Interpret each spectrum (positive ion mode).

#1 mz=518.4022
strong (>30%): 245.1360 [C12H21O5+] 313.2708 [C19H37O3+] 483.3638 [C28H51O6+]
medium (5-30%): 139.0742 [C8H11O2+] 157.0844 [C8H13O3+] 189.1103 [C9H17O4+] 213.1102 [C11H17O4+]
weak (<5%): 175.0947 [C8H15O4+]
ID: Ion formula probably C28H56NO7+. Elutes at 702 s.

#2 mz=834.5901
strong (>30%): 229.1412 [C12H21O4+] 313.2707 [C19H37O3+] 467.3689 [C28H51O5+] 523.3948 [C31H55O6+]
medium (5-30%): 171.1362 [C10H19O2+] 193.1203 [C12H17O2+] 211.1308 [C12H19O3+] 267.1566 [C15H23O4+] 293.2085 [C18H29O3+] 505.3841 537.4106 [C32H57O6+] 605.4715 637.5034
weak (<5%): 275.1986 [C18H27O2+]
ID: Likely formula C44H80O13 ([M+NH4]+, ion C44H84NO13+). Estimated probability 0.81. Elutes at 696 s.

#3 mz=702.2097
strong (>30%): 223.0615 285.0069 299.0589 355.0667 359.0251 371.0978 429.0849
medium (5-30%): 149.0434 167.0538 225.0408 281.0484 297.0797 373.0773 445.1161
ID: Likely siloxane background ion. Estimated probability 0.95. Elutes at 713 s.

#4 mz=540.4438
strong (>30%): 133.0847 327.1983 [C14H31O8+]
medium (5-30%): 177.1104 239.1466 [C10H23O6+] 262.1161 283.1725 [C12H27O7+] 540.4428 [precursor]
ID: Likely formula C28H58O8 ([M+NH4]+, ion C28H62NO8+). Class: Organooxygen compounds. Estimated probability 0.81. Elutes at 658 s.
Possible structures for C28H58O8 [M+NH4]+ (probability): CCCCCCCCCCCCCCOCCOCCOCCOCCOCCOCCOCCO: 0.51; CCCCCCCCCCCCC(C)OCCOCCOCCOCCOCCOCCOCCO (in silico): 0.03; not listed: 0.46

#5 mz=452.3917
strong (>30%): 133.0847 239.1465 [C10H23O6+] 435.3645 [C24H51O6+]
medium (5-30%): 151.0951 [C6H15O4+] 177.1105 195.1210 [C8H19O5+] 285.2765 403.3165
ID: [M+NH4]+ of C24H50O6; a weak lead is CCCCCCCCCCCCCCOCCOCCOCCOCCOCCO or something close to it. Class: Organooxygen compounds. Estimated probability 0.51. Elutes at 669 s.
Possible structures for C24H50O6 [M+NH4]+ (probability): CCCCCCCCCCCCCCOCCOCCOCCOCCOCCO: 0.43; CCCCCCCCCCCCC(C)OCCOCCOCCOCCOCCO (in silico): 0.05; not listed: 0.52

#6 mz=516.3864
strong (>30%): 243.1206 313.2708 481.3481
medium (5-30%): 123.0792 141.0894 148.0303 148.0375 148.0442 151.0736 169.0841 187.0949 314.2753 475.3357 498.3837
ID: Neutral losses: H2O + NH3 to 481.3481. Ranked ion formulas (unconfirmed): C28H54NO7+ (score 0.61, explains 69%). If C28H54NO7+: fragments: 481.3481 C28H49O6+, 313.2708 C19H37O3+, 243.1206 C12H19O5+, 187.0949 C9H15O4+, 169.0841 C9H13O3+, 151.0736 C9H11O2+, 148.0375 C8H6NO2+, 141.0894 C8H13O2+, 123.0792 C8H11O+. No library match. Elutes at 677 s.

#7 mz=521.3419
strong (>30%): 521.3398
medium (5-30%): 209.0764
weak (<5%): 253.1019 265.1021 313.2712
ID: Ranked ion formulas (unconfirmed): C28H50NaO7+ (score 0.19, explains 100%). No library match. Elutes at 670 s.

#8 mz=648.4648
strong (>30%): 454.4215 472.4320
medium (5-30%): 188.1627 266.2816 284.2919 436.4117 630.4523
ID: Neutral losses: C6H8O6 to 472.4320. No formula scored well. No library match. Elutes at 704 s.

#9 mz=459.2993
strong (>30%): 291.1117 [C16H20O3P+] 347.1739 [C20H28O3P+] 403.2364 [C24H36O3P+]
medium (5-30%): 235.0497 [C12H12O3P+]
weak (<5%): 441.3325 459.2999 [precursor]
ID: Likely formula C28H43O3P ([M+H]+, ion C28H44O3P+). Class: Benzene and substituted derivatives. Estimated probability 0.88. Elutes at 706 s.
Possible structures for C28H43O3P [M+H]+ (probability): bis(2,4-ditert-butylphenyl) hydrogen phosphite, CC(C)(C)c1ccc(OP(O)Oc2ccc(C(C)(C)C)cc2C(C)(C)C)c(C(C)(C)C)c1: 0.49; bis(3,5-ditert-butylphenyl) hydrogen phosphite, CC(C)(C)c1cc(OP(O)Oc2cc(C(C)(C)C)cc(C(C)(C)C)c2)cc(C(C)(C)C)c1: 0.03; bis(3,4-ditert-butylphenyl) hydrogen phosphite, CC(C)(C)c1ccc(OP(O)Oc2ccc(C(C)(C)C)c(C(C)(C)C)c2)cc1C(C)(C)C: 0.03; not listed: 0.45

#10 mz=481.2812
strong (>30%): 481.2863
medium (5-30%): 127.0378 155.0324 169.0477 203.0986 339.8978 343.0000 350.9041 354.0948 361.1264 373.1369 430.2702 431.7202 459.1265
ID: Small ions: 169.0477 C8H9O4+, 155.0324 C7H7O4+, 127.0378 C6H7O3+. No formula scored well. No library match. Elutes at 706 s.

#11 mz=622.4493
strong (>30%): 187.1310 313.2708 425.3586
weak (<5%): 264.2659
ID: Ranked ion formulas (unconfirmed): C32H64NO10+ (score 0.21, explains 72%). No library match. Elutes at 707 s.

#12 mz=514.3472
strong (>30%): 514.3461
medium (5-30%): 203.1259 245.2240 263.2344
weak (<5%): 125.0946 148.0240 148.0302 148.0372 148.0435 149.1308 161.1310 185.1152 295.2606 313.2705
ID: Small ions: 161.1310 C12H17+, 149.1308 C11H17+, 125.0946 C8H13O+. Ranked ion formulas (unconfirmed): C24H53NO8P+ (score 0.10, explains 80%). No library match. Elutes at 712 s.

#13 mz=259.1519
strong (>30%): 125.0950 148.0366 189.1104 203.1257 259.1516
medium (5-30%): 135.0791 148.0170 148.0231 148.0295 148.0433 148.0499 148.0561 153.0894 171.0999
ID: Small ions: 171.0999 C9H15O3+, 125.0950 C8H13O+. Ranked ion formulas (unconfirmed): C13H23O5+ (score 0.45, explains 46%). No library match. Elutes at 674 s.

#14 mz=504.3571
strong (>30%): 291.1117 [C16H20O3P+] 347.1736 [C20H28O3P+] 403.2363 [C24H36O3P+] 459.2980 [C28H44O3P+]
medium (5-30%): 194.1132 235.0495 [C12H12O3P+] 247.1289 248.1325 283.2598 313.2694 383.3425 463.3166 [C27H46NO3P+•] 469.3483 485.2620
ID: Tentatively bis(2,4-ditert-butylphenyl) ethyl phosphite, CCOP(Oc1ccc(C(C)(C)C)cc1C(C)(C)C)Oc1ccc(C(C)(C)C)cc1C(C)(C)C (C30H47O3P, [M+NH4]+). Estimated probability 0.59. Elutes at 705 s.
Possible structures for C30H47O3P [M+NH4]+ (probability): bis(2,4-ditert-butylphenyl) ethyl phosphite, CCOP(Oc1ccc(C(C)(C)C)cc1C(C)(C)C)Oc1ccc(C(C)(C)C)cc1C(C)(C)C: 0.59; not listed: 0.41

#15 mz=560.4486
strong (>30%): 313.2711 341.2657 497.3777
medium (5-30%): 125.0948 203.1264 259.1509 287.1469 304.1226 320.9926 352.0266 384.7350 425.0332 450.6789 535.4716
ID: Ranked ion formulas (unconfirmed): C31H62NO7+ (score 0.69, explains 62%). If C31H62NO7+: fragments: 497.3777 C29H53O6+, 341.2657 C20H37O4+, 313.2711 C19H37O3+, 287.1469 C14H23O6+, 259.1509 C13H23O5+, 203.1264 C10H19O4+, 125.0948 C8H13O+. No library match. Elutes at 713 s.

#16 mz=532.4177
strong (>30%): 259.1516 [C13H23O5+] 313.2710 [C19H37O3+] 497.3798 [C29H53O6+]
medium (5-30%): 125.0950 [C8H13O+] 189.1104 [C9H17O4+] 203.1259 [C10H19O4+] 227.1257 [C12H19O4+]
ID: Likely formula C29H54O7 ([M+NH4]+, ion C29H58NO7+). Class: Glycerolipids. Estimated probability 0.97. Elutes at 711 s.
Possible structures for C29H54O7 [M+NH4]+ (probability): CCCCCCCCCCCCCCCC(=O)OCC(CO)OC(=O)CCCCCCCC(=O)OC (in silico): 0.05; CCCCCCCCCCCCCCCC(=O)OC(CO)COC(=O)CCCCCCCC(=O)OC (in silico): 0.05; not listed: 0.90

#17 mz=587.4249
strong (>30%): 587.4238 [precursor]
medium (5-30%): 291.1904 [C16H28NaO3+] 319.2214 [C18H32NaO3+]
ID: Ion formula probably C34H60NaO6+. This scan alone may not settle the call. Estimated probability 0.67. Elutes at 682 s.

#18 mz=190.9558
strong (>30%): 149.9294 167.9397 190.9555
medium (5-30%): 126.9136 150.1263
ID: Likely inorganic or metal-containing ion. Estimated probability 0.80. Elutes at 731 s.

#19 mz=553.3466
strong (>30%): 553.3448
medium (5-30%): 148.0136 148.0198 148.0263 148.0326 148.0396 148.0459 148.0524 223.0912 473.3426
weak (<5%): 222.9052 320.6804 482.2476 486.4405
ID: Ion formula probably C29H54KO7+. This ion alone may not settle the call. Elutes at 714 s.

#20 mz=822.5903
strong (>30%): 229.1411 [C12H21O4+] 313.2707 [C19H37O3+] 467.3690 [C28H51O5+]
medium (5-30%): 277.2139 [C18H29O2+] 314.2742 351.2494 [C21H35O4+] 507.3998 589.4785 607.4877
weak (<5%): 173.1156 [C9H17O3+] 315.2766 369.2599 [C21H37O5+] 469.3748
ID: Likely formula C43H80O13 ([M+NH4]+, ion C43H84NO13+). Estimated probability 0.74. Elutes at 666 s.

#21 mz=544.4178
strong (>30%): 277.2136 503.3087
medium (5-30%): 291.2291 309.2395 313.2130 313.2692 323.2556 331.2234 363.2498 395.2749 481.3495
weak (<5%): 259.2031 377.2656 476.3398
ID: Ion formula probably C30H58NO7+. This scan alone may not settle the call. Elutes at 675 s.

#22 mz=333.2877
strong (>30%): 333.2869 [precursor]
medium (5-30%): 315.2765 [C21H35N2+]
weak (<5%): 122.0825 148.0226 148.0292 148.0361 148.0427 148.0493 163.1210 [C10H15N2+] 177.1363 [C11H17N2+] 241.2695 273.2297 [C18H29N2+] 303.2758 [C20H35N2+]
ID: Ion formula probably C21H37N2O+. Estimated probability 0.55. Elutes at 675 s.

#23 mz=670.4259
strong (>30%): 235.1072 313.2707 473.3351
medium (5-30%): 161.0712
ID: Ranked ion formulas (unconfirmed): C32H65NO11P+ (score 0.20, explains 100%). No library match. Elutes at 691 s.

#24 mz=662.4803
strong (>30%): 454.4216 [C28H56NO3+] 472.4321 [C28H58NO4+]
medium (5-30%): 148.0330 188.1624 [C10H22NO2+] 266.2819 [C18H36N+] 284.2922 [C18H38NO+] 313.2704 [C19H37O3+] 436.4128
weak (<5%): 148.0399
ID: Ion formula probably C35H68NO10+. Estimated probability 0.64. Elutes at 702 s.

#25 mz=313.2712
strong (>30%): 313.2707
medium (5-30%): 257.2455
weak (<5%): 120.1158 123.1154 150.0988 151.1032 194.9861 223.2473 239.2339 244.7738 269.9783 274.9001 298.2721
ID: Ion formula probably C19H37O3+. Elutes at 714 s.

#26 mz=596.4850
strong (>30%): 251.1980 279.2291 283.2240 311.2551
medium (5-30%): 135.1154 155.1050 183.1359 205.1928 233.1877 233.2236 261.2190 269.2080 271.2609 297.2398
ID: Ranked ion formulas (unconfirmed): C35H66NO6+ (score 0.69, explains 97%). Top candidate: [M+NH4]+ of C35H62O6. If C35H66NO6+: main product ions: 311.2551 C19H35O3+, 297.2398 C18H33O3+, 283.2240 C17H31O3+, 279.2291 C18H31O2+, 271.2609 C17H35O2+, 269.2080 C16H29O3+, 261.2190 C18H29O+, 251.1980 C16H27O2+, 233.2236 C17H29+, 233.1877 C16H25O+, 205.1928 C15H25+, 183.1359 C11H19O2+, 155.1050 C9H15O2+, 135.1154 C10H15+. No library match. Elutes at 721 s.

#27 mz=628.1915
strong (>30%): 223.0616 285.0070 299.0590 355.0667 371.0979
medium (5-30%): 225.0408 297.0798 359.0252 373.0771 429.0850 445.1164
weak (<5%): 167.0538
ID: Likely siloxane background ion. Estimated probability 0.95. Elutes at 680 s.

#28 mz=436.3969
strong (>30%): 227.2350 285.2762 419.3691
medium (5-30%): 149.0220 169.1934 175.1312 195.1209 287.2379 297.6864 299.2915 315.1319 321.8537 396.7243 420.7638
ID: Neutral losses: NH3 to 419.3691. Small ions: 169.1934 C12H25+. No formula scored well. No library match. Elutes at 702 s.

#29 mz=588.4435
strong (>30%): 227.1256 [C12H19O4+] 313.2709 [C19H37O3+] 315.1774 [C16H27O6+] 553.4055 [C32H57O7+] 588.4482 [precursor]
medium (5-30%): 148.0294 148.0361 163.1103 [C11H15O+] 181.1207 [C11H17O2+] 191.1049 [C12H15O2+] 209.1154 [C12H17O3+] 283.1513 [C15H23O5+] 521.3788 [C31H53O6+] 539.3903 [C31H55O7+]
ID: [M+NH4]+ of C32H58O8; a weak lead is CCCCCCCCCCCC(=O)OCC(COC(=O)CCCCCCCCCCC)OC(=O)CCC(=O)OC or something close to it. Estimated probability 0.52. Elutes at 698 s.

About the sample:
Acquired on: Orbitrap Fusion
Preparation in this study: Positive mode LC-MS/MS on an Orbitrap Fusion; MS2 acquisition.
Method: positive mode, MS2, Orbitrap Fusion
Data set: DOM Interlab-LCMS 2021 - lab20
